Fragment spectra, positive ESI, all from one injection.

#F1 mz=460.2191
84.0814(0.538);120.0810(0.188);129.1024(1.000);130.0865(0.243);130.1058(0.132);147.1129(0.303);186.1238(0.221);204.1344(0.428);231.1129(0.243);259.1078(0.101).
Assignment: Ion C22H30N5O6+, likely [M+H]+ of C22H29N5O6; structure open. This scan alone may not settle the call. Estimated probability 0.86. tR 6.1 min.
Structure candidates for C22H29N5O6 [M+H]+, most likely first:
- NCCCCC(NC(=O)C1CCC(=O)N1)C(=O)NC(Cc1c[nH]c2ccc(O)cc12)C(=O)O (in silico) (13%)
- none of these (87%)
Assigned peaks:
- 84.0814: C5H10N+
- 120.0810: C8H10N+
- 129.1024: C6H13N2O+
- 130.0865: C6H12NO2+
- 147.1129: C6H15N2O2+
- 186.1238: C8H16N3O2+
- 204.1344: C8H18N3O3+
- 231.1129: C13H15N2O2+
- 259.1078: C14H15N2O3+

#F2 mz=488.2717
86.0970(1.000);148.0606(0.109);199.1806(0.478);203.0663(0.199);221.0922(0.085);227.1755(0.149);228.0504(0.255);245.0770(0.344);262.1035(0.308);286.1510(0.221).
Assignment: Ion C21H38N5O8+, likely [M+H]+ of C21H37N5O8; structure open. Estimated probability 0.81. tR 6.2 min.
Assigned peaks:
- 86.0970: C5H12N+
- 148.0606: C5H10NO4+
- 199.1806: C11H23N2O+
- 203.0663: C7H11N2O5+
- 221.0922: C11H13N2O3+
- 227.1755: C12H23N2O2+
- 228.0504: C9H10NO6+
- 245.0770: C9H13N2O6+
- 262.1035: C9H16N3O6+

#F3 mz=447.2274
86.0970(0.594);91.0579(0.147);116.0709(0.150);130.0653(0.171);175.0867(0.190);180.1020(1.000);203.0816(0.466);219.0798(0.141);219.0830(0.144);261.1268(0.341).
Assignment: Candidate ion formulas, none certain: C19H35N4O6S+, score 0.20. Low-mass fragments fit 130.0653 C9H8N+, 116.0709 C5H10NO2+, 86.0970 C5H12N+. Possible markers: 130.0653 (indole methylene), 86.0970 (leucine or isoleucine immonium). tR 6.4 min.

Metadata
Organism: Vipera
Acquired on: Q Exactive HF
Preparation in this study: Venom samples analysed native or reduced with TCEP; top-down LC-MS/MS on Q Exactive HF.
This injection: treatment: native (not reduced); material: venom
Dataset: Top-down venomics of 12 turkish viper species
